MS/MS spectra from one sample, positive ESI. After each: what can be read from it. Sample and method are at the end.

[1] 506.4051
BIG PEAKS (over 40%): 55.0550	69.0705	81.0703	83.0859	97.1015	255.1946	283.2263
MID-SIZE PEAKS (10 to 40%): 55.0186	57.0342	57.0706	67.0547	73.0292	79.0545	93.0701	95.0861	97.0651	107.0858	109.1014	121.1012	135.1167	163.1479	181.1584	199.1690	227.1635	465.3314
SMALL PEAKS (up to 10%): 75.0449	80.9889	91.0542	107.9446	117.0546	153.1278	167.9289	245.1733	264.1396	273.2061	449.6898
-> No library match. Formula: undetermined. Small ions: 163.1479 C12H19+, 153.1278 C10H17O+, 135.1167 C10H15+, 121.1012 C9H13+, 117.0546 C5H9O3+, 109.1014 C8H13+, 107.0858 C8H11+, 97.1015 C7H13+, 97.0651 C6H9O+, 95.0861 C7H11+, 93.0701 C7H9+, 91.0542 C7H7+, 83.0859 C6H11+, 81.0703 C6H9+, 79.0545 C6H7+, 67.0547 C5H7+. Collision energy 27.5.

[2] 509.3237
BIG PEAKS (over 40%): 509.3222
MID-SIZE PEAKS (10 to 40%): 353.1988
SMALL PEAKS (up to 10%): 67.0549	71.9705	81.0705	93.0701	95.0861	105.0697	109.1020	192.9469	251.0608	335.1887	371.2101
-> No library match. Formula: undetermined. Small ions: 105.0697 C8H9+, 95.0861 C7H11+, 93.0701 C7H9+. Collision energy 27.5.

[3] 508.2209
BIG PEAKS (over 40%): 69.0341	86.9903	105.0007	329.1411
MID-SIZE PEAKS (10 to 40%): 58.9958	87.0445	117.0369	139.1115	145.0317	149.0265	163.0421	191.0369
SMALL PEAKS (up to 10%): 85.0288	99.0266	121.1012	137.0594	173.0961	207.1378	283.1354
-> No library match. Formula: undetermined. Small ions: 139.1115 C9H15O+, 87.0445 C4H7O2+. Collision energy 27.5.

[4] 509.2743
BIG PEAKS (over 40%): 283.2050 [C20H27O+]	301.2155 [C20H29O2+]	329.2105 [C21H29O3+]	347.2210 [C21H31O4+]
MID-SIZE PEAKS (10 to 40%): 69.0342 [C4H5O+]	81.0704 [C6H9+]	85.0289 [C4H5O2+]	93.0702 [C7H9+]	95.0859 [C7H11+]	97.0287 [C5H5O2+]	105.0701 [C8H9+]	107.0857 [C8H11+]	119.0855 [C9H11+]	131.0854 [C10H11+]	133.1011 [C10H13+]	143.0855 [C11H11+]	145.1011 [C11H13+]	157.1009 [C12H13+]	159.1166 [C12H15+]	169.1010 [C13H13+]	173.1322 [C13H17+]	183.1166 [C14H15+]	209.1323 [C16H17+]	213.1634 [C16H21+]	225.1635 [C17H21+]	253.1947 [C19H25+]	255.2103 [C19H27+]	265.1946 [C20H25+]	271.2050 [C19H27O+]	293.1891	311.1998 [C21H27O2+]
SMALL PEAKS (up to 10%): 147.1167 [C11H15+]	161.1323 [C12H17+]	171.1166 [C13H15+]	201.1636 [C15H21+]	223.1476 [C17H19+]
-> C27H41O9+; most likely C27H40O9 as [M+H]+. No structure assigned. Estimated probability 0.84. Collision energy 27.5.

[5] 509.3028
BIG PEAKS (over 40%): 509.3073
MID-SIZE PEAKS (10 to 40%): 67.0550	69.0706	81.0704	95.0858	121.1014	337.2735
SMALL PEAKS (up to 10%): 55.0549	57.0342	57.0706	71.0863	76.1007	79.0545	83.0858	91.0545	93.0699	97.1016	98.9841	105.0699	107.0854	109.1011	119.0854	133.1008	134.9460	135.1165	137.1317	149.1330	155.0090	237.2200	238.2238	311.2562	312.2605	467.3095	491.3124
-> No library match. Formula: undetermined. Small ions: 149.1330 C11H17+, 135.1165 C10H15+, 133.1008 C10H13+, 121.1014 C9H13+, 119.0854 C9H11+, 109.1011 C8H13+, 107.0854 C8H11+, 105.0699 C8H9+, 97.1016 C7H13+, 95.0858 C7H11+, 93.0699 C7H9+, 91.0545 C7H7+, 83.0858 C6H11+, 81.0704 C6H9+, 79.0545 C6H7+. Collision energy 27.5.

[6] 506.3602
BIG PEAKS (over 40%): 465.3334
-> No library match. Candidate ion formulas, none certain: C26H53NO6P+ 0.75. The first would be C26H52NO6P as [M+H]+. Collision energy 27.5.

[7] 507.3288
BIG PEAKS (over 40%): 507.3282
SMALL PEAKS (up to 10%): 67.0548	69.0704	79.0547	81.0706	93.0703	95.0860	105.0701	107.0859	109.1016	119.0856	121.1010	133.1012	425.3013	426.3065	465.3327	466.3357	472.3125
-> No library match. Formula: undetermined. Small ions: 133.1012 C10H13+, 121.1010 C9H13+, 119.0856 C9H11+, 109.1016 C8H13+, 107.0859 C8H11+, 105.0701 C8H9+, 95.0860 C7H11+, 93.0703 C7H9+, 79.0547 C6H7+, 69.0704 C5H9+, 67.0548 C5H7+. Collision energy 27.5.

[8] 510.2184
BIG PEAKS (over 40%): 85.0289 [C4H5O2+]	109.0651 [C7H9O+]	137.0596 [C8H9O2+]	169.0857 [C9H13O3+]
MID-SIZE PEAKS (10 to 40%): 69.0342 [C4H5O+]	81.0704 [C6H9+]	91.0547 [C7H7+]	97.0287 [C5H5O2+]	127.0391 [C6H7O3+]	145.0495 [C6H9O4+]
SMALL PEAKS (up to 10%): 55.0186 [C3H3O+]	57.0343 [C3H5O+]	61.0291 [C2H5O2+]	71.0497 [C4H7O+]	73.0290 [C3H5O2+]	79.0546 [C6H7+]	81.0342 [C5H5O+]	87.0443 [C4H7O2+]	91.0392 [C3H7O3+]	93.0702 [C7H9+]	94.0417	99.0444 [C5H7O2+]	105.0703 [C8H9+]	107.0495 [C7H7O+]	107.0858 [C8H11+]	109.0285 [C6H5O2+]	115.0389 [C5H7O3+]	121.1012 [C9H13+]	123.0804	154.0621	163.0597 [C6H11O5+]	163.1114 [C11H15O+]	181.0859 [C10H13O3+]	181.1223 [C11H17O2+]	199.1340	330.1152
-> Tentatively COc1cc(C)cc(OC)c1OC1OC(COC2OC(CO)C(O)C(O)C2O)C(O)C(O)C1O or a related isomer (C21H32O13, [M+NH4]+). Estimated probability 0.51. Collision energy 27.5.
Ranked candidates for C21H32O13 [M+NH4]+: COc1cc(C)cc(OC)c1OC1OC(COC2OC(CO)C(O)C(O)C2O)C(O)C(O)C1O 23% | none of these 77%

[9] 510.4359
BIG PEAKS (over 40%): 57.0706 [C4H9+]	89.0601
MID-SIZE PEAKS (10 to 40%): 71.0861 [C5H11+]	85.1016 [C6H13+]	133.0856	177.1121	283.1740	493.4090 [C27H57O7+ loss of NH3]
SMALL PEAKS (up to 10%): 69.0704 [C5H9+]	73.0653 [C4H9O+]	81.0703 [C6H9+]	83.0858	87.0445	97.1014	299.2936
-> Tentatively CCCCCCCCCCCCCCCOCCOCCOCCOCCOCCOCCO or a related isomer (C27H56O7, [M+NH4]+). Likely class: Organooxygen compounds. Estimated probability 0.57. Collision energy 27.5.
Ranked candidates for C27H56O7 [M+NH4]+: CCCCCCCCCCCCCCCOCCOCCOCCOCCOCCOCCO 57% | none of these 43%

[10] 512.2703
BIG PEAKS (over 40%): 69.0342 [C4H5O+]	85.0290 [C4H5O2+]	97.0288 [C5H5O2+]	105.0702 [C8H9+]	121.1013 [C9H13+]	147.1168 [C11H15+]	183.1379 [C11H19O2+]
MID-SIZE PEAKS (10 to 40%): 56.9655	57.0343 [C3H5O+]	81.0705 [C6H9+]	87.0446 [C4H7O2+]	107.0858 [C8H11+]	109.0650 [C7H9O+]	115.0393 [C5H7O3+]	119.0857 [C9H11+]	123.0803 [C8H11O+]	123.1169 [C9H15+]	127.0753 [C7H11O2+]	133.0496 [C5H9O4+]	133.0650 [C9H9O+]	135.0442 [C8H7O2+]	161.0596 [C10H9O2+]	163.0386 [C9H7O3+]	165.1273 [C11H17O+]	181.0494 [C9H9O4+]	183.1023 [C10H15O3+]	201.1123 [C10H17O4+]	255.0173	273.0285
SMALL PEAKS (up to 10%): 55.0550 [C4H7+]	79.0549 [C6H7+]	83.0860 [C6H11+]	95.0858 [C7H11+]	98.9757	165.0909 [C10H13O2+]	193.0857 [C11H13O3+]
-> Best ion formula, uncertain: C22H42NO12+. Estimated probability 0.68. Collision energy 27.5.

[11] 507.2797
BIG PEAKS (over 40%): 69.0341 [C4H5O+]	85.0289 [C4H5O2+]	87.0445 [C4H7O2+]	97.0287 [C5H5O2+]	177.1634 [C13H21+]	213.1846 [C13H25O2+]
MID-SIZE PEAKS (10 to 40%): 55.0551 [C4H7+]	57.0343 [C3H5O+]	59.0499 [C3H7O+]	69.0705 [C5H9+]	81.0704 [C6H9+]	83.0497 [C5H7O+]	83.0863 [C6H11+]	85.0652 [C5H9O+]	93.0702 [C7H9+]	95.0857 [C7H11+]	99.0807 [C6H11O+]	105.0005	107.0858 [C8H11+]	109.1013 [C8H13+]	115.0391 [C5H7O3+]	121.1012 [C9H13+]	133.0495 [C5H9O4+]	133.1010 [C10H13+]	134.1043	135.1167 [C10H15+]	137.0961 [C9H13O+]	137.1328 [C10H17+]	195.1741 [C13H23O+]
SMALL PEAKS (up to 10%): 67.0548 [C5H7+]	79.0546 [C6H7+]	81.0339 [C5H5O+]	97.1014 [C7H13+]	138.0989	139.1116 [C9H15O+]	149.1323 [C11H17+]
-> C24H43O11+; most likely C24H42O11 as [M+H]+. No structure assigned. Estimated probability 0.83. Collision energy 27.5.

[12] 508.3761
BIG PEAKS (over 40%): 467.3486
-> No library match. Candidate ion formulas, none certain: C26H55NO6P+ 0.85. The first would be C26H54NO6P as [M+H]+. Collision energy 27.5.

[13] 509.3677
BIG PEAKS (over 40%): 69.0705 [C5H9+]	81.0704 [C6H9+]	95.0858 [C7H11+]	109.1014 [C8H13+]	123.1169 [C9H15+]
MID-SIZE PEAKS (10 to 40%): 55.0551 [C4H7+]	57.0706 [C4H9+]	67.0549 [C5H7+]	83.0860 [C6H11+]	85.0287 [C4H5O2+]	93.0702 [C7H9+]	97.1015 [C7H13+]	107.0858 [C8H11+]	111.1170 [C8H15+]	121.1011 [C9H13+]	137.1324 [C10H17+]	149.1325 [C11H17+]	163.1478 [C12H19+]	167.1428 [C11H19O+]	275.2733 [C20H35+]	293.2833	311.2939 [C20H39O2+]
SMALL PEAKS (up to 10%): 71.0861 [C5H11+]	79.0547 [C6H7+]	85.0653 [C5H9O+]	99.0807 [C6H11O+]	125.1322 [C9H17+]	135.1165 [C10H15+]	151.1483 [C11H19+]	179.1785	281.2840 [C19H37O+]
-> Best ion formula, uncertain: C26H53O9+. Estimated probability 0.58. Collision energy 27.5.

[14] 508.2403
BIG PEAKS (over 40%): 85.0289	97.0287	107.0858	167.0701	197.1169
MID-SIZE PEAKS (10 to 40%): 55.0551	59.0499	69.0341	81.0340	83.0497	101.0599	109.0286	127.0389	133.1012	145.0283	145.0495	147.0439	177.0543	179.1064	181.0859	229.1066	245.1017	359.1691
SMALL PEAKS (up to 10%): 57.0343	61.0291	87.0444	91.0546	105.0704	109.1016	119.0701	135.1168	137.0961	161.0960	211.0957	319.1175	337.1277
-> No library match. Candidate ion formulas, none certain: C22H38NO12+ 0.21. Small ions: 145.0495 C6H9O4+, 137.0961 C9H13O+, 135.1168 C10H15+, 133.1012 C10H13+, 127.0389 C6H7O3+, 119.0701 C5H11O3+, 109.1016 C8H13+, 109.0286 C6H5O2+, 107.0858 C8H11+, 105.0704 C8H9+, 101.0599 C5H9O2+, 97.0287 C5H5O2+, 91.0546 C7H7+, 87.0444 C4H7O2+, 85.0289 C4H5O2+, 83.0497 C5H7O+, 81.0340 C5H5O+. Collision energy 27.5.

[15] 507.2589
BIG PEAKS (over 40%): 285.1843 [C19H25O2+]
MID-SIZE PEAKS (10 to 40%): 135.1167 [C10H15+]	327.1946 [C21H27O3+]	345.2053 [C21H29O4+]
SMALL PEAKS (up to 10%): 67.0550 [C5H7+]	69.0705 [C5H9+]	81.0703 [C6H9+]	85.0288	93.0702 [C7H9+]	95.0858 [C7H11+]	107.0857 [C8H11+]	109.1014 [C8H13+]	121.1013	177.0906 [C11H13O2+]	189.0907 [C12H13O2+]	257.1892
-> Best ion formula, uncertain: C27H39O9+. Estimated probability 0.87. Collision energy 27.5.

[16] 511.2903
BIG PEAKS (over 40%): 85.0653 [C5H9O+]
MID-SIZE PEAKS (10 to 40%): 69.0341 [C4H5O+]	81.0704 [C6H9+]	85.0289 [C4H5O2+]	93.0702 [C7H9+]	95.0859 [C7H11+]	97.0288 [C5H5O2+]	105.0702 [C8H9+]	107.0858 [C8H11+]	113.0599 [C6H9O2+]	131.0854 [C10H11+]	137.0960 [C9H13O+]	145.1012 [C11H13+]	157.1012 [C12H13+]	159.1168 [C12H15+]	201.1639 [C15H21+]	295.2048	313.2150	331.2260 [C21H31O3+]	349.2367 [C21H33O4+]
SMALL PEAKS (up to 10%): 67.0549 [C5H7+]	69.0706 [C5H9+]	71.0498 [C4H7O+]	79.0549 [C6H7+]	81.0340 [C5H5O+]	91.0546 [C7H7+]	109.1013 [C8H13+]	119.0858 [C9H11+]	143.0856 [C11H11+]	165.0909 [C10H13O2+]	169.1006 [C13H13+]	183.1171 [C14H15+]	185.1320 [C14H17+]	197.1322 [C15H17+]	213.1632 [C16H21+]	253.1947 [C19H25+]
-> C27H43O9+; most likely C27H42O9 as [M+H]+. No structure assigned. Estimated probability 0.75. Collision energy 27.5.

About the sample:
Organism listed for the study: Crataegus pinnatifida
Acquired on: Q Exactive
Project: Reference metabolome of Crataegus pinnatifida, several tissues, redundant spectra removed
